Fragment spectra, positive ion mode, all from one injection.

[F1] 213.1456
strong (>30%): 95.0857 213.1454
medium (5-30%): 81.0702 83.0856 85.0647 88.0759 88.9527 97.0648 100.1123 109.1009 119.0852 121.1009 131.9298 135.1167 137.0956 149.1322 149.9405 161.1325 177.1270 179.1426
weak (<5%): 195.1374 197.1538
Unassigned. Eluted at 1.6 min.

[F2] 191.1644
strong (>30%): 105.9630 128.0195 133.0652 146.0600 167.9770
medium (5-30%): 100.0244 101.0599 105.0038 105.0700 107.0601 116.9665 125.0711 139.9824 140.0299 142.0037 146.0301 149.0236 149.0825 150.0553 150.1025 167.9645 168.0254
Unknown. Eluted at 1.6 min.

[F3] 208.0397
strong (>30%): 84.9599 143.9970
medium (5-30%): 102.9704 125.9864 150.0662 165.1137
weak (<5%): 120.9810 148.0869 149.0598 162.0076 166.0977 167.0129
Reads as calcium adduct ion (CaC7H10N3O2+). Estimated probability 0.80. Eluted at 1.6 min.

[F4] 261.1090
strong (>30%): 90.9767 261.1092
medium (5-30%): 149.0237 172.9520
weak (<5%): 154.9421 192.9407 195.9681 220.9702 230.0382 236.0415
Likely inorganic or metal-containing ion. Estimated probability 0.80. Eluted at 1.6 min.

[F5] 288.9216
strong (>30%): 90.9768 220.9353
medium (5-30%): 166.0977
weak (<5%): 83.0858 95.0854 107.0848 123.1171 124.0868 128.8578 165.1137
Likely inorganic or metal-containing ion. This scan alone may not settle the call. Estimated probability 0.78. Eluted at 1.7 min.

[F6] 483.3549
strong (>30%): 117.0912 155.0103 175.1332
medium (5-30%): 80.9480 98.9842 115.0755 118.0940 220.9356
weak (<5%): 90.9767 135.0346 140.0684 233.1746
Best ion formula, uncertain: C24H51O9+. This ion alone may not settle the call. Estimated probability 0.79. Eluted at 1.7 min.
Assigned peaks: m/z 233.1746 C12H25O4+; m/z 175.1332 C9H19O3+; m/z 117.0912 C6H13O2+; m/z 115.0755 C6H11O2+

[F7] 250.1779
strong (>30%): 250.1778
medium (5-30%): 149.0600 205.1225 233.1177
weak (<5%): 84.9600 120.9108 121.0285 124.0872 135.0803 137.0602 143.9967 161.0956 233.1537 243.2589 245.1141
The ion is C13H25NNaO2+. This ion alone may not settle the call. Eluted at 1.7 min.

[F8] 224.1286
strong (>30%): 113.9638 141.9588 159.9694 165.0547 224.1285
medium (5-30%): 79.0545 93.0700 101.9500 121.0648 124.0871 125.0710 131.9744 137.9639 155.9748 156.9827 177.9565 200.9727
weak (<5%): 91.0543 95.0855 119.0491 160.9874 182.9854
Best ion formula, uncertain: C12H18NO3+. Much of the strong signal is not assigned to this ion. Eluted at 1.8 min.

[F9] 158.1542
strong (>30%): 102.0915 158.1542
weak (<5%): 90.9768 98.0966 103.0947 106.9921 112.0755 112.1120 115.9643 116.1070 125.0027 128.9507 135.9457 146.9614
C9H20NO+; most likely C9H19NO as [M+H]+. No structure assigned. This scan alone may not settle the call. Estimated probability 0.90. Eluted at 1.8 min.
Assigned peaks: m/z 158.1542 C9H20NO+ (precursor); m/z 102.0915 C5H12NO+

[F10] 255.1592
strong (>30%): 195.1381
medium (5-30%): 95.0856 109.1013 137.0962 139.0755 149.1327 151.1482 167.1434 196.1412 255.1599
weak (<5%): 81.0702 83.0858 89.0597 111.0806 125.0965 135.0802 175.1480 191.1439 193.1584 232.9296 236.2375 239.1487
C14H23O4+; most likely C14H22O4 as [M+H]+. No structure assigned. Estimated probability 0.89. Eluted at 1.8 min.
Assigned peaks: m/z 255.1599 C14H23O4+ (precursor); m/z 195.1381 C12H19O2+; m/z 167.1434 C11H19O+; m/z 151.1482 C11H19+; m/z 149.1327 C11H17+; m/z 139.0755 C8H11O2+; m/z 137.0962 C9H13O+; m/z 135.0802 C9H11O+; m/z 109.1013 C8H13+; m/z 95.0856 C7H11+

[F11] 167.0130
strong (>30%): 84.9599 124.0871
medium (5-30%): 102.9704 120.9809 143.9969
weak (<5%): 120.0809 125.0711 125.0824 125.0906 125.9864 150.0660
Reads as calcium adduct ion (CaC5H7N2O2+). Estimated probability 0.89. Eluted at 1.8 min.

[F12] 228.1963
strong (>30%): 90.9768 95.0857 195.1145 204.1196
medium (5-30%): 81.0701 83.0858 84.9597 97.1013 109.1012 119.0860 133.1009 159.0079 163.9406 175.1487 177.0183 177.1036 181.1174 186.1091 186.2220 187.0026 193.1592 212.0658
The ion is C13H26NO2+. This scan alone may not settle the call. Much of the strong signal is not assigned to this ion. Eluted at 1.8 min.

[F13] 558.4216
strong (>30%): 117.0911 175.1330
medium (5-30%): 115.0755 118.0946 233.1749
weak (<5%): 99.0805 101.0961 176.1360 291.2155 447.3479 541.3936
Tentatively PPG (9), CC(O)COC(C)COC(C)COC(C)COC(C)COC(C)COC(C)COC(C)COC(C)CO or a related isomer (C27H56O10, [M+NH4]+). Estimated probability 0.66. Eluted at 1.8 min.
Possible structures for C27H56O10 [M+NH4]+ (probability): PPG (9), CC(O)COC(C)COC(C)COC(C)COC(C)COC(C)COC(C)COC(C)COC(C)CO: 0.42; something else: 0.58
Assigned peaks: m/z 233.1749 C12H25O4+; m/z 175.1330 C9H19O3+; m/z 117.0911 C6H13O2+; m/z 115.0755 C6H11O2+; m/z 101.0961 C6H13O+

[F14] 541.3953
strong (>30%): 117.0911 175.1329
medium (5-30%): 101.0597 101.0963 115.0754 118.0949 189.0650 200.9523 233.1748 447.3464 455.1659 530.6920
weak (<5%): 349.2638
Tentatively PPG (9), CC(O)COC(C)COC(C)COC(C)COC(C)COC(C)COC(C)COC(C)COC(C)CO (C27H56O10, [M+H]+). Estimated probability 0.65. Eluted at 1.8 min.
Possible structures for C27H56O10 [M+H]+ (probability): PPG (9), CC(O)COC(C)COC(C)COC(C)COC(C)COC(C)COC(C)COC(C)COC(C)CO: 0.65; something else: 0.35
Assigned peaks: m/z 233.1748 C12H25O4+; m/z 175.1329 C9H19O3+; m/z 117.0911 C6H13O2+; m/z 115.0754 C6H11O2+; m/z 101.0963 C6H13O+; m/z 101.0597 C5H9O2+

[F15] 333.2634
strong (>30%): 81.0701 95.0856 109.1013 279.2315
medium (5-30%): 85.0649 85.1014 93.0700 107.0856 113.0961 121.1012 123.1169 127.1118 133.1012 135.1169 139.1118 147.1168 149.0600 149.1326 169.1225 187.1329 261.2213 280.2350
C18H37O5+; most likely C18H36O5 as [M+H]+. No structure assigned. Class: Fatty Acyls. Estimated probability 1.00. Eluted at 1.8 min.
Possible structures for C18H36O5 [M+H]+ (probability): 9,11,12-trihydroxyoctadecanoic acid, CCCCCCC(O)C(O)CC(O)CCCCCCCC(=O)O: 0.09; 10,11,12-trihydroxyoctadecanoic acid, CCCCCCC(O)C(O)C(O)CCCCCCCCC(=O)O: 0.06; 9,10,12-trihydroxyoctadecanoic acid, CCCCCCC(O)CC(O)C(O)CCCCCCCC(=O)O: 0.05; something else: 0.80
Assigned peaks: m/z 279.2315 C18H31O2+; m/z 261.2213 C18H29O+; m/z 187.1329 C10H19O3+; m/z 169.1225 C10H17O2+; m/z 149.1326 C11H17+; m/z 147.1168 C11H15+; m/z 139.1118 C9H15O+; m/z 135.1169 C10H15+; m/z 133.1012 C10H13+; m/z 127.1118 C8H15O+; m/z 123.1169 C9H15+; m/z 121.1012 C9H13+; m/z 113.0961 C7H13O+; m/z 109.1013 C8H13+; m/z 107.0856 C8H11+; m/z 95.0856 C7H11+; m/z 93.0700 C7H9+; m/z 85.1014 C6H13+; m/z 85.0649 C5H9O+; m/z 81.0701 C6H9+

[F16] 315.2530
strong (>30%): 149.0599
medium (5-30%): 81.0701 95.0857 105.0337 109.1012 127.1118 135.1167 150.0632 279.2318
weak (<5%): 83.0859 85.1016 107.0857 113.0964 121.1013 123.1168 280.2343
The ion is C18H35O4+. Eluted at 1.8 min.

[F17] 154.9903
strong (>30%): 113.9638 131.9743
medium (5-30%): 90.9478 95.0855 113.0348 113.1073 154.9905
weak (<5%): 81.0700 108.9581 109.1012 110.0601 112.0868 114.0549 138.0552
Reads as iron adduct ion (FeC4H7N2O+). Estimated probability 0.96. Eluted at 1.8 min.

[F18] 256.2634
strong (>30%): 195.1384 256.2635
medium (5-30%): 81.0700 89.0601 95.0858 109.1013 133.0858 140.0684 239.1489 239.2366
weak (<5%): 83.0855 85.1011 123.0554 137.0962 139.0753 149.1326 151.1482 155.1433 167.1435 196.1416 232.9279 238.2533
The ion is C16H34NO+. Eluted at 1.9 min.

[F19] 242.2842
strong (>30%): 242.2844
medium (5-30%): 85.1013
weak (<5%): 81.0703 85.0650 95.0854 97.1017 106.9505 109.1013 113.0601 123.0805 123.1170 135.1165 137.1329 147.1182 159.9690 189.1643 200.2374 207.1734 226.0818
The ion is C16H36N+. This scan alone may not settle the call. Eluted at 1.9 min.

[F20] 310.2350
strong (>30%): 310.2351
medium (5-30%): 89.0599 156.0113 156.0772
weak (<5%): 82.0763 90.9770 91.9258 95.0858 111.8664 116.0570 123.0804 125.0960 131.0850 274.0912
The ion is C16H33NNaO3+. This ion alone may not settle the call. Eluted at 1.9 min.

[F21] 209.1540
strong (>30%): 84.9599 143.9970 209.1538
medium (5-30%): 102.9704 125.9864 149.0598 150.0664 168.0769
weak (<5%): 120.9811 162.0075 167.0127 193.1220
The ion is C13H21O2+. This scan alone may not settle the call. Much of the strong signal is not assigned to this ion. Eluted at 1.9 min.

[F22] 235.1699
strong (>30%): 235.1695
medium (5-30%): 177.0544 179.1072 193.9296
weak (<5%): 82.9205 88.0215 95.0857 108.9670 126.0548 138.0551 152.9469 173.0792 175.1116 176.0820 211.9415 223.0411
Best ion formula, uncertain: C15H23O2+. Eluted at 1.9 min.

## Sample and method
Instrument: Q Exactive
Run type: blank
Method: C18 UHPLC, Q Exactive, positive mode
Title: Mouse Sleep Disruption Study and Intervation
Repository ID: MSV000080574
